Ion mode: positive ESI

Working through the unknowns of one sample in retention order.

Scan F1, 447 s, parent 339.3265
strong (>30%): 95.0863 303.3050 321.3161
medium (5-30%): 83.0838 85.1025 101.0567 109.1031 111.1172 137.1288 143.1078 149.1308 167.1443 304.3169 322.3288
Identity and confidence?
Ion formula C22H43O2+; adduct and structure open.

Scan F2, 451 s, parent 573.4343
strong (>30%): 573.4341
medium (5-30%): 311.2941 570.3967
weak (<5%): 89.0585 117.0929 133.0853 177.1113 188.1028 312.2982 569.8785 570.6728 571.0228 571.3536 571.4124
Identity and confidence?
Ion formula probably C32H61O8+. A better scan would help confirm this.

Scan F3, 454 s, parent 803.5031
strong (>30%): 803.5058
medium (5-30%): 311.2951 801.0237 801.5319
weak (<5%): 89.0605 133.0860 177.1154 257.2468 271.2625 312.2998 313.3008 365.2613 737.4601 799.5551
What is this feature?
Fragments with one fitting formula: 133.0860 C6H13O3+.

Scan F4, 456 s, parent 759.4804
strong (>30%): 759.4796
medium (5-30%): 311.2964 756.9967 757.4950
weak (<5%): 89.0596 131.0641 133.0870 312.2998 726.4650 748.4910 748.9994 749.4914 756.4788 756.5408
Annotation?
Fragments with one fitting formula: 89.0596 C4H9O2+. Often a marker: 89.0596 (polyethylene glycol unit); isomers are possible.

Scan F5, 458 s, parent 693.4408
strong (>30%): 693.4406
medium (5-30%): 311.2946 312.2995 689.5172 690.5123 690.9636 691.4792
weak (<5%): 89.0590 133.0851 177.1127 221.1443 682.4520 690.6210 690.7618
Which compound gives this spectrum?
Fragments with one fitting formula: 89.0590 C4H9O2+. Often a marker: 89.0590 (polyethylene glycol unit); isomers are possible.

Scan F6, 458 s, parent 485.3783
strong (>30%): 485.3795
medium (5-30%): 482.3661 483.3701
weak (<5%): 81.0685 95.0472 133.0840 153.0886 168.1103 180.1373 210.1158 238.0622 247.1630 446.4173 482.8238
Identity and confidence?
No confident match or formula.

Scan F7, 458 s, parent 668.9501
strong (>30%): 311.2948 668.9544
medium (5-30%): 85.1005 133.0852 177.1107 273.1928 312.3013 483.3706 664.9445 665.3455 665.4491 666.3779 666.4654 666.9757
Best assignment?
Fragments with one fitting formula: 85.1005 C6H13+.

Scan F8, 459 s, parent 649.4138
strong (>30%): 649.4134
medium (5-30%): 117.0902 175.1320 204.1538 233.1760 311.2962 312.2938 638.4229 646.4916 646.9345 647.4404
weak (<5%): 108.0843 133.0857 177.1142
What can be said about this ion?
Fragments with one fitting formula: 133.0857 C6H13O3+. Often a marker: 133.0857 (polyethylene glycol unit); isomers are possible.

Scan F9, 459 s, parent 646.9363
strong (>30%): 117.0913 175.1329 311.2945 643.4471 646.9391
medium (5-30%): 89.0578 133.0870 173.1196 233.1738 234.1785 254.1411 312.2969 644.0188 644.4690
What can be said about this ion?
Fragments with one fitting formula: 117.0913 C6H13O2+.

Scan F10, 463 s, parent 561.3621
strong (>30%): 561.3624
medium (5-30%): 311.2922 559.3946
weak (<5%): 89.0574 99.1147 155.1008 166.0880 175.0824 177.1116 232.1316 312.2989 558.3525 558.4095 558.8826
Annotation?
Unknown.

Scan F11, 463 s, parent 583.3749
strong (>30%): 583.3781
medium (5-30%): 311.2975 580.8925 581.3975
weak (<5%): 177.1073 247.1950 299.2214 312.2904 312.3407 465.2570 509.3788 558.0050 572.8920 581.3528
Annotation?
Unassigned.

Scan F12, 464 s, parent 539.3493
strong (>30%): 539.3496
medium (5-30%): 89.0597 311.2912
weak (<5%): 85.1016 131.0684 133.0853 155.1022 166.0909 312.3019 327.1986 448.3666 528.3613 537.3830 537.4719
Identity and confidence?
Fragments with one fitting formula: 89.0597 C4H9O2+, 85.1016 C6H13+. Often a marker: 89.0597 (polyethylene glycol unit); isomers are possible.

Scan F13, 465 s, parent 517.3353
strong (>30%): 517.3370 [C27H49O9+ precursor]
medium (5-30%): 311.2953 [C20H39O2+] 312.3011 515.3780
weak (<5%): 87.0425 89.0539 122.0706 150.1424 167.1036 284.1582 315.2426 321.2248 373.1622 514.3527
Annotation?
Ion formula probably C27H49O9+. A better scan would help confirm this.

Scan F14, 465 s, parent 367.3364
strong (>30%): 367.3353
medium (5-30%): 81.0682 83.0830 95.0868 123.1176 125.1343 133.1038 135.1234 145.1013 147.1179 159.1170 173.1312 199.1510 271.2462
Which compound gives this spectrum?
Ion formula C27H43+; adduct and structure open.

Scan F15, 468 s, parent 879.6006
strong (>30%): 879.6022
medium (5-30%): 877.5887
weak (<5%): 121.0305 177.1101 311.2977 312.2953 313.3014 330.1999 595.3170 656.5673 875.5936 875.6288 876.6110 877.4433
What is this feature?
Ion formula probably C44H88NaO15+. This ion alone may not settle the call.

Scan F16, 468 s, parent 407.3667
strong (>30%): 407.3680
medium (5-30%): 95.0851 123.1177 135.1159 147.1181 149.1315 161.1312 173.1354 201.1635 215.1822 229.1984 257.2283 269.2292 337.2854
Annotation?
Ion formula probably C30H47+. A better scan would help confirm this.

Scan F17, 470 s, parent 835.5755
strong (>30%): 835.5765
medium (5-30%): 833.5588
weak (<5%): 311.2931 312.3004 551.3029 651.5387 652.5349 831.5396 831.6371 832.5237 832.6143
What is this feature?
Ion formula probably C42H84NaO14+. This ion alone may not settle the call.

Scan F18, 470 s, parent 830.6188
strong (>30%): 311.2940 [C20H39O2+] 830.6194 [C42H88NO14+ precursor]
medium (5-30%): 131.0695 [C6H11O3+] 171.1376 [C10H19O2+] 227.2053 312.2942 577.3812 651.5330 813.5887 826.5156 827.0125 827.5871 828.5272 828.6057
Best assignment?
Tentatively CCCCCCCCCCCCCCCCCC(=O)OCCOCCOCCOCCOCCOCCOCCOCCOCCOCCOCCOCCO or a related isomer (C42H84O14, [M+NH4]+). A better scan would help confirm this.
Possible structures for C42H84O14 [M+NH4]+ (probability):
  61% CCCCCCCCCCCCCCCCCC(=O)OCCOCCOCCOCCOCCOCCOCCOCCOCCOCCOCCOCCO
  39% not listed

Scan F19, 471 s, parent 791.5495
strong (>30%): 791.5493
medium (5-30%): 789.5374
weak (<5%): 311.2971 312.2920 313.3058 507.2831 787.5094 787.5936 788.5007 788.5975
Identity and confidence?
Ion formula C40H80NaO13+; adduct and structure open. This ion alone may not settle the call.

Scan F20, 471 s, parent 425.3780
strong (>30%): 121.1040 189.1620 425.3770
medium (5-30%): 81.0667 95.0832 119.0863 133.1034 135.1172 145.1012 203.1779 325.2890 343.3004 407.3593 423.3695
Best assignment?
Ion formula C30H49O+; adduct and structure open.

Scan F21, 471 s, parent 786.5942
strong (>30%): 311.2948 [C20H39O2+] 786.5927 [C40H84NO13+ precursor]
medium (5-30%): 171.1394 177.1125 [C8H17O4+] 227.2013 [C14H27O2+] 312.3021 783.5074 784.5771
weak (<5%): 165.0930 507.2635 769.5496 782.5717 783.5516 784.5231
Identity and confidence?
Ion formula probably C40H84NO13+.

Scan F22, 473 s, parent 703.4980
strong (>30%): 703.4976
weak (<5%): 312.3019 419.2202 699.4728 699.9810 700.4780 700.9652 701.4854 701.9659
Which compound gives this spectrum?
Ion formula probably C36H72NaO11+. A better scan would help confirm this.

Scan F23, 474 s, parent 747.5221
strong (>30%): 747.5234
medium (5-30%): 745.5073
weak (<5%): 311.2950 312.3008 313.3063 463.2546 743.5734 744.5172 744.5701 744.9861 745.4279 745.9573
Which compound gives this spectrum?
Ion formula probably C38H76NaO12+. A better scan would help confirm this.

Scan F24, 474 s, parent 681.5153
strong (>30%): 311.2944 [C20H39O2+] 312.3000 679.4402
medium (5-30%): 133.0822 177.1105 678.4464 678.9528 681.5140 [C36H73O11+ precursor]
weak (<5%): 89.0602 [C4H9O2+] 117.0929 134.0886 211.0921 423.2008 656.4222
Identity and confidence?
C36H73O11+; most likely C36H72O11 as [M+H]+. No structure assigned. A better scan would help confirm this.
Possible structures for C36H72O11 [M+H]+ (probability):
  28% CCCCCCCCCCCCCCCCCC(=O)OCCOCCOCCOCCOCCOCCOCCOCCOCCO
  72% not listed

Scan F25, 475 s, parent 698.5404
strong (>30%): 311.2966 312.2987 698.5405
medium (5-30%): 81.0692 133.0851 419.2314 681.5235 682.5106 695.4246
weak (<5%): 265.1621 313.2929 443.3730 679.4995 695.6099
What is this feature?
Ion formula probably C36H76NO11+. This ion alone may not settle the call.

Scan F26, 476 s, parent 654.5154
strong (>30%): 311.2953 [C20H39O2+] 654.5187 [C34H72NO10+ precursor]
medium (5-30%): 312.2969 637.4908 [C34H69O10+ (NH3 lost)] 638.4838 [C33H68NO10+ (CH4 lost)] 651.4540
weak (<5%): 89.0584 101.0618 294.1842 355.2117 375.1970 593.4384 639.4438 652.4517
What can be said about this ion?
Ion formula probably C34H72NO10+. This ion alone may not settle the call.

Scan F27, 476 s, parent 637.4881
strong (>30%): 311.2948 [C20H39O2+] 312.3022
medium (5-30%): 313.3012 634.4186 634.9157 635.4300 637.4877 [C34H69O10+ precursor]
weak (<5%): 89.0576 101.0597 133.0835 177.1125 210.1093 221.1363 635.1378
What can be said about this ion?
C34H69O10+; most likely C34H68O10 as [M+H]+. No structure assigned.
Possible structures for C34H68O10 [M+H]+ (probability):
  51% CCCCCCCCCCCCCCCCCC(=O)OCCOCCOCCOCCOCCOCCOCCOCCO
  49% not listed

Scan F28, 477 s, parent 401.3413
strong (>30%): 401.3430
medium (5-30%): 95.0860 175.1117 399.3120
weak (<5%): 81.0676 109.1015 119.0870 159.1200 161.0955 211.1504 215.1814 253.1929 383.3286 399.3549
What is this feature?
Ion formula probably C27H45O2+.

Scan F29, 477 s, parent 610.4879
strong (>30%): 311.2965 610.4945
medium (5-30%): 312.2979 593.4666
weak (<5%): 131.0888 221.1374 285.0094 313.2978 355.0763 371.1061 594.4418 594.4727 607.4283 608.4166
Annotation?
Ion formula probably C32H68NO9+. This ion alone may not settle the call.
